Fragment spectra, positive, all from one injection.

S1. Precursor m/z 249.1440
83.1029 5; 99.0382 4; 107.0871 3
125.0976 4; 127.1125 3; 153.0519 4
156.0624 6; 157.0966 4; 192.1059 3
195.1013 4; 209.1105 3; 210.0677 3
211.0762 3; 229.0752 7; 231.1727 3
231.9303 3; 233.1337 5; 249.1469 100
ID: Ion formula probably C13H22NaO3+. This ion alone may not settle the call. RT = 3.5 min

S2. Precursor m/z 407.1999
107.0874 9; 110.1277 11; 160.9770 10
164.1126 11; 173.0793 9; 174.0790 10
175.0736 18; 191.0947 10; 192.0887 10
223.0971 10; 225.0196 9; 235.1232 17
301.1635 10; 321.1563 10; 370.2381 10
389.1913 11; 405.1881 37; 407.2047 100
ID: Ion formula probably C16H28N6NaO5+. This spectrum alone may not be enough to confirm it. Estimated probability 0.52. RT = 3.6 min.
Peak formulas, by exact mass: m/z 107.0874 C8H11+; m/z 389.1913 C16H26N6NaO4+ (H2O lost); m/z 407.2047 C16H28N6NaO5+ precursor

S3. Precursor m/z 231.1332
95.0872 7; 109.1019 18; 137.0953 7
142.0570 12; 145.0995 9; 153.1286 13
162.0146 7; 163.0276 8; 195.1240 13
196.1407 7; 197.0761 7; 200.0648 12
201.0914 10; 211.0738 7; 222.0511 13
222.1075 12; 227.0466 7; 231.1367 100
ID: Composition C13H20NaO2+; not identified further. This ion alone may not settle the call. RT = 3.6 min

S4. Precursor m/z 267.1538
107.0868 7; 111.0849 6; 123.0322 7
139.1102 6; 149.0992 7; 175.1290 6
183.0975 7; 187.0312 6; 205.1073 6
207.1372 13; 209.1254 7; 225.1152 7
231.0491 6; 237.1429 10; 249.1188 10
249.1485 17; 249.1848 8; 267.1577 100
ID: Neutral losses: CH2O to 237.1429. Small ions: 107.0868 C8H11+. RT = 3.6 min

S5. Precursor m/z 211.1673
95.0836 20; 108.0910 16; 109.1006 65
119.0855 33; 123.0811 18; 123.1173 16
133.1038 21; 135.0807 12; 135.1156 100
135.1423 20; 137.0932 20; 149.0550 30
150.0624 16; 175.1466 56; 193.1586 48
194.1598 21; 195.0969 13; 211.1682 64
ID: C13H23O2+; most likely C13H22O2 as [M+H]+. No structure assigned. This scan alone may not settle the call. Estimated probability 0.77. RT = 3.6 min.
Peak formulas, by exact mass: m/z 109.1006 C8H13+; m/z 123.0811 C8H11O+ (C5H12O lost); m/z 123.1173 C9H15+ (C4H8O2 lost); m/z 135.1156 C10H15+ (C3H8O2 lost); m/z 175.1466 C13H19+ (2 H2O lost); m/z 193.1586 C13H21O+ (H2O lost); m/z 211.1682 C13H23O2+ precursor

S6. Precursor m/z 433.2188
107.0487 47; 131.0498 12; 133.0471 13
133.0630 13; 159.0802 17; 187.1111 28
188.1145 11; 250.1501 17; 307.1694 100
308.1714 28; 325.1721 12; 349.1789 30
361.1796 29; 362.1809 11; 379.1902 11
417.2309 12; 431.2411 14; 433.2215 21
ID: Ion formula probably C24H33O7+. This scan alone may not settle the call. Estimated probability 0.71. RT = 3.6 min.
Peak formulas, by exact mass: m/z 107.0487 C7H7O+; m/z 131.0498 C9H7O+; m/z 133.0630 C9H9O+; m/z 159.0802 C11H11O+; m/z 187.1111 C13H15O+; m/z 307.1694 C21H23O2+; m/z 349.1789 C23H25O3+ (CH8O4 lost); m/z 361.1796 C24H25O3+ (H8O4 lost); m/z 379.1902 C24H27O4+ (3 H2O lost); m/z 433.2215 C24H33O7+ precursor
Candidates for C24H32O7 [M+H]+, with the chance of each: CCOC(=O)OC1(C(=O)CO)CCC2C3CCC4=CC(=O)C=CC4(C)C3C(O)CC21C, p=0.21; CCOC(=O)OC1(C(=O)OC)CCC2C3CCC4=CC(=O)C=CC4(C)C3C(O)CC21C, p=0.04; CCOC(=O)OCC(=O)C1(O)CCC2C3CCC4=CC(=O)C=CC4(C)C3C(O)CC21C, p=0.04; COCC(=O)OCC(=O)C1(O)CCC2C3CCC4=CC(=O)C=CC4(C)C3C(O)CC21C, p=0.03; not listed, p=0.68

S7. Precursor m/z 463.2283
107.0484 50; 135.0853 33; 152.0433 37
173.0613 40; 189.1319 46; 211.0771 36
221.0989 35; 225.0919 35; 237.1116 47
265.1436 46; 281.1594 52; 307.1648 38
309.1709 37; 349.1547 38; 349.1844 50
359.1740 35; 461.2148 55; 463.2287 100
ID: Ion formula probably C25H35O8+. This scan alone may not settle the call. Estimated probability 0.71. RT = 3.6 min.
Peak formulas, by exact mass: m/z 107.0484 C7H7O+; m/z 173.0613 C11H9O2+; m/z 211.0771 C14H11O2+; m/z 225.0919 C15H13O2+; m/z 237.1116 C13H17O4+; m/z 265.1436 C15H21O4+; m/z 281.1594 C12H25O7+; m/z 309.1709 C17H25O5+; m/z 349.1844 C16H29O8+; m/z 359.1740 C17H27O8+; m/z 463.2287 C25H35O8+ precursor
Candidates for C25H34O8 [M+H]+, with the chance of each: OCC1OC(OC(CCCCc2ccc(O)cc2)CCc2ccc(O)cc2)C(O)C(O)C1O, p=0.19; not listed, p=0.81

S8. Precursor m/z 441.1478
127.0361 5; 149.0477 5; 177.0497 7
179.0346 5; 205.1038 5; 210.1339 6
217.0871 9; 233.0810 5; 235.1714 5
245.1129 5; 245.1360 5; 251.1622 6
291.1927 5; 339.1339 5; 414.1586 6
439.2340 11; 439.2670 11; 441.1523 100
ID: Ion formula probably C22H26NaO8+. This ion alone may not settle the call. RT = 3.6 min

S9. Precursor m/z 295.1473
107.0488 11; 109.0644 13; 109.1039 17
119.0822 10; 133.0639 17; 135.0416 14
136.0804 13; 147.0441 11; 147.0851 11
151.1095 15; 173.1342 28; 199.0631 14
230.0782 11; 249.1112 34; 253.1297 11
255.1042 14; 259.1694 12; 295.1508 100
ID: Neutral losses: HCl to 259.1694. RT = 3.7 min

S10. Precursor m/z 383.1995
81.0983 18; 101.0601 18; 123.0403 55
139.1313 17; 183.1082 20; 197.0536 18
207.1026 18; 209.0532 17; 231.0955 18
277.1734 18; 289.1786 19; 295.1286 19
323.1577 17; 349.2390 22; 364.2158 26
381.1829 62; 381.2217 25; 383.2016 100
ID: No confident match or formula. RT = 3.7 min

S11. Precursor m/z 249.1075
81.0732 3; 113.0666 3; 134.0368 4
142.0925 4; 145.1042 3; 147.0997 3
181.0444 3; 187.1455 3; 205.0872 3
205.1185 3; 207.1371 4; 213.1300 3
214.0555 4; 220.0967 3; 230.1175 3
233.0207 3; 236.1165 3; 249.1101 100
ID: Composition C12H18NaO4+; not identified further. This ion alone may not settle the call. RT = 3.7 min

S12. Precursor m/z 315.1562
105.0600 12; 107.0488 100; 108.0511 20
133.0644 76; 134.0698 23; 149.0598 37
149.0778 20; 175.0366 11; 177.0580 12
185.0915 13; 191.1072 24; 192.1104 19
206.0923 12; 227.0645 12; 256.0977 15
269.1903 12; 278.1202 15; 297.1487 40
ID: C19H23O4+; most likely C19H22O4 as [M+H]+. No structure assigned. This scan alone may not settle the call. Estimated probability 0.88. RT = 3.7 min.
Peak formulas, by exact mass: m/z 107.0488 C7H7O+; m/z 133.0644 C9H9O+; m/z 149.0598 C9H9O2+; m/z 191.1072 C12H15O2+; m/z 297.1487 C19H21O3+ (H2O lost)
Candidates for C19H22O4 [M+H]+, with the chance of each: Platyphyllonol, O=C(CCc1ccc(O)cc1)CC(O)CCc1ccc(O)cc1, p=0.19; not listed, p=0.81

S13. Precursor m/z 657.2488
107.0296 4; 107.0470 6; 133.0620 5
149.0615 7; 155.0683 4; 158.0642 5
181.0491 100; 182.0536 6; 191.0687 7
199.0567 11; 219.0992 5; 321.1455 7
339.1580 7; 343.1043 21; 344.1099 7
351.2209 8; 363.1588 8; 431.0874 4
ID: C34H41O13+; most likely C34H40O13 as [M+H]+. No structure assigned. This scan alone may not settle the call. Estimated probability 0.72. RT = 3.7 min.
Peak formulas, by exact mass: m/z 149.0615 C9H9O2+; m/z 181.0491 C9H9O4+; m/z 191.0687 C11H11O3+; m/z 219.0992 C13H15O3+; m/z 321.1455 C21H21O3+; m/z 339.1580 C21H23O4+; m/z 343.1043 C15H19O9+; m/z 351.2209 C20H31O5+; m/z 363.1588 C23H23O4+; m/z 431.0874 C17H19O13+

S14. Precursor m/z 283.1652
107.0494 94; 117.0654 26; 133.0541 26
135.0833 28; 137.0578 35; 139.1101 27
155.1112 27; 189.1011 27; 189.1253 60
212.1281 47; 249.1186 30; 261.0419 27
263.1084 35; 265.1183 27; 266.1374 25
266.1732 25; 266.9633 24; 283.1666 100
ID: Candidate ion formulas, none certain: C14H23N2O4+ (44% of fragment height). The first would be C14H22N2O4 as [M+H]+. If C14H23N2O4+: fragment formulas: 266.1374 C14H20NO4+, 212.1281 C11H18NO3+, 189.1011 C11H13N2O+, 139.1101 C9H15O+, 117.0654 C4H9N2O2+, 107.0494 C7H7O+. Neutral losses: NH3 to 266.1374. RT = 3.7 min

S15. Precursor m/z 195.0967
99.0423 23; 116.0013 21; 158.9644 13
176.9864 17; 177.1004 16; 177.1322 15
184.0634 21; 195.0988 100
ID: Ion formula probably C9H16NaO3+. This scan alone may not settle the call. RT = 3.7 min

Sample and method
MS platform: maXis
This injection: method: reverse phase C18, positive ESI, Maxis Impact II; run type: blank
Title: Lululemon clothes study
Keywords: clothes, beauty
Repository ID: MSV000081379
